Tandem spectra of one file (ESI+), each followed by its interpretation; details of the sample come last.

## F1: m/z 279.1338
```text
216.0645   2
216.1001   2
234.0742   2
234.1105   3
244.0946   3
248.0906   100 (C13H14NO4+ (CH5N lost))
262.0691   4
262.1053   17
262.1426   2
```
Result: C14H19N2O4+; most likely C14H18N2O4 as [M+H]+. No structure assigned. Estimated probability 0.76. It comes off at 150 s.

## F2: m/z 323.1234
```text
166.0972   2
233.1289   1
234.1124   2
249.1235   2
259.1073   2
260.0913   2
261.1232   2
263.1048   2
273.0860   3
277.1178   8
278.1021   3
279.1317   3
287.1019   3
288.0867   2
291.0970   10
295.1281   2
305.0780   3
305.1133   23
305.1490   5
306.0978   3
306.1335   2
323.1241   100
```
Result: Ion formula C15H19N2O6+; adduct and structure open. It comes off at 118 s.

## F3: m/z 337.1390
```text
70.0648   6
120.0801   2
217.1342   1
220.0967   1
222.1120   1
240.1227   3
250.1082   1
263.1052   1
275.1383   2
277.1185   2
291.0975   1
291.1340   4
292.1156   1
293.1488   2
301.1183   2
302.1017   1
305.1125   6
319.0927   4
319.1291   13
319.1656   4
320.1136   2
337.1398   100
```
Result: Ion formula C16H21N2O6+; adduct and structure open. It comes off at 152 s.

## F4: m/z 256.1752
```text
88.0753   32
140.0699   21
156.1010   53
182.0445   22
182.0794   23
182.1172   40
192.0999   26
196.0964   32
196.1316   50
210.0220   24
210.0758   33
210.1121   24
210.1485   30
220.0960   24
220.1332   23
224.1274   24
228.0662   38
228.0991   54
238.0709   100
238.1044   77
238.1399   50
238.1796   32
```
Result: Ion formula probably C10H26NO6+. Another ion of the same compound would help confirm this. It comes off at 134 s.

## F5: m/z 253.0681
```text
87.0435   1 (C4H7O2+ (C6H7NaO4 lost))
89.0592   3 (C4H9O2+ (C6H5NaO4 lost))
103.0384   5 (C4H7O3+ (C6H7NaO3 lost))
103.0752   1 (C5H11O2+ (C5H3NaO4 lost))
107.0701   1 (C4H11O3+ (C6H3NaO3 lost))
121.0854   2
131.0697   2 (C6H11O3+ (C4H3NaO3 lost))
133.0854   3 (C6H13O3+ (C4HNaO3 lost))
136.0758   1
179.0696   1 (C10H11O3+ (H3NaO3 lost))
193.0971   1
207.1153   1
207.1213   1
208.0959   1
225.0894   1
235.0581   1
235.0735   1
235.1090   2
235.1458   1
236.0911   1
253.0672   100 (C10H14NaO6+ (precursor))
```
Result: Ion formula probably C10H14NaO6+. A better scan would help confirm this. Estimated probability 0.84. It comes off at 130 s.

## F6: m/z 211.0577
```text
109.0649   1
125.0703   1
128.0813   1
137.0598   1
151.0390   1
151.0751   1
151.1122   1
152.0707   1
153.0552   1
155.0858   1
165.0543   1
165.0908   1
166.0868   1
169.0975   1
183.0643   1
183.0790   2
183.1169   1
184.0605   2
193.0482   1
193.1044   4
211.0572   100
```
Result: Low-mass fragments fit 128.0813 C5H10N3O+. It comes off at 122 s.

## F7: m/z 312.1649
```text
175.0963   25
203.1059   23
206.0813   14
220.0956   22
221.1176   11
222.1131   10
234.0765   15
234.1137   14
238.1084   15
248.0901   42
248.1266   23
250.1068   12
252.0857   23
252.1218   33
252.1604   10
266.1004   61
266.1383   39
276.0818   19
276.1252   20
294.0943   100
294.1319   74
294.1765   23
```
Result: Ion formula probably C12H26NO8+. A better scan would help confirm this. It comes off at 138 s.

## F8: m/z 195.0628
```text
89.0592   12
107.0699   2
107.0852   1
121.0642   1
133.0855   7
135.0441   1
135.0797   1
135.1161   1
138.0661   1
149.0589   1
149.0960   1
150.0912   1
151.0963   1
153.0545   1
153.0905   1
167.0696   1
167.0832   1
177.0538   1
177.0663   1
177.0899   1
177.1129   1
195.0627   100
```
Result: Ion formula probably C8H12NaO4+. The call may need more than this one scan. It comes off at 119 s.

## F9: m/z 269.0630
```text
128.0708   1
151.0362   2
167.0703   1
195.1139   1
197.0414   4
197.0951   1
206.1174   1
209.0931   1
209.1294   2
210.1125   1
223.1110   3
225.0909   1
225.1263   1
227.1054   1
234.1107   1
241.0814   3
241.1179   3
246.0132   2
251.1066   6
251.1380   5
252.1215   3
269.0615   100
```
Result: Likely calcium adduct ion: CaC10H17N2O2S+. Estimated probability 0.51. It comes off at 151 s.

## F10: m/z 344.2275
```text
87.0435   100 (C4H7O2+)
102.0546   25
131.0698   14 (C6H11O3+)
140.0703   6
157.0851   5 (C8H13O3+ (C6H21NO5 lost))
175.0959   46 (C8H15O4+ (C6H19NO4 lost))
254.1566   11
262.1055   5
263.1479   6 (C12H23O6+ (C2H11NO2 lost))
266.1013   4
280.1163   7
284.1117   8
298.1256   10
300.1305   5
300.1620   20
308.0754   6
308.1116   11
309.0919   5
313.1377   6
316.1204   7
326.1181   22
326.1708   19
```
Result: Ion formula probably C14H34NO8+. Estimated probability 0.50. It comes off at 142 s.

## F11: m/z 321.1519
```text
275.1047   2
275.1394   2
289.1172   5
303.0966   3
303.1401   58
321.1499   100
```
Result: Precursor loses H2O to 303.1401. Tentative formulas, best first: C18H25O3S+ (score 0.52, explains 36%). Top candidate: [M+H]+ of C18H24O3S. It comes off at 142 s.

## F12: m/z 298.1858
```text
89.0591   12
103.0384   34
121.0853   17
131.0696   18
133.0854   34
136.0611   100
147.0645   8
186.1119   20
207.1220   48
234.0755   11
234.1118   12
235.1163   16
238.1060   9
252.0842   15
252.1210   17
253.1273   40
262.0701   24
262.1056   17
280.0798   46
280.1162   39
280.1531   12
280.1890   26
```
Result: Ion formula C12H28NO7+; adduct and structure open. A better scan would help confirm this. It comes off at 131 s.

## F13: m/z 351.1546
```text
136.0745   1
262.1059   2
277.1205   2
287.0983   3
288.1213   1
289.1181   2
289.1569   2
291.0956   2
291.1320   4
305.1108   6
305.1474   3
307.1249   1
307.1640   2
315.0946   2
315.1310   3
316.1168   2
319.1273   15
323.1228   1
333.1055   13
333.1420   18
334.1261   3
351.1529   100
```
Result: Ion formula probably C17H23N2O6+. It comes off at 148 s.

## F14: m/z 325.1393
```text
207.0766   2
234.1124   2 (C13H16NO3+ (C2H5NO3 lost))
237.1080   3 (C8H17N2O6+ (C7H4 lost))
251.1029   2
261.1251   2
262.1064   4 (C14H16NO4+ (CH5NO2 lost))
263.1379   2 (C14H19N2O3+ (CH2O3 lost))
264.1207   3
265.1189   5
279.0997   2
279.1334   8 (C14H19N2O4+ (CH2O2 lost))
280.1157   5
281.1488   3 (C14H21N2O4+ (CO2 lost))
289.0814   2
289.1172   4 (C15H17N2O4+ (2 H2O lost))
290.1021   4 (C15H16NO5+ (H2O + NH3 lost))
293.1122   3 (C14H17N2O5+ (CH4O lost))
307.0932   8
307.1281   26 (C15H19N2O5+ (H2O lost))
307.1642   3
308.1108   8 (C15H18NO6+ (NH3 lost))
325.1392   100 (C15H21N2O6+ (precursor))
```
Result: C15H21N2O6+; most likely C15H20N2O6 as [M+H]+. No structure assigned. Estimated probability 0.79. It comes off at 143 s.

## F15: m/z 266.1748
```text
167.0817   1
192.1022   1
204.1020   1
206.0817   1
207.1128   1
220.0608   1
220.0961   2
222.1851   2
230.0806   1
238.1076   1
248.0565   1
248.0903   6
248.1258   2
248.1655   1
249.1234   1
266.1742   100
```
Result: Ion formula probably C15H24NO3+. A better scan would help confirm this. It comes off at 118 s.

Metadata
Source given for the study: environmental samples
Mass spectrometer: LTQ Orbitrap Elite
Study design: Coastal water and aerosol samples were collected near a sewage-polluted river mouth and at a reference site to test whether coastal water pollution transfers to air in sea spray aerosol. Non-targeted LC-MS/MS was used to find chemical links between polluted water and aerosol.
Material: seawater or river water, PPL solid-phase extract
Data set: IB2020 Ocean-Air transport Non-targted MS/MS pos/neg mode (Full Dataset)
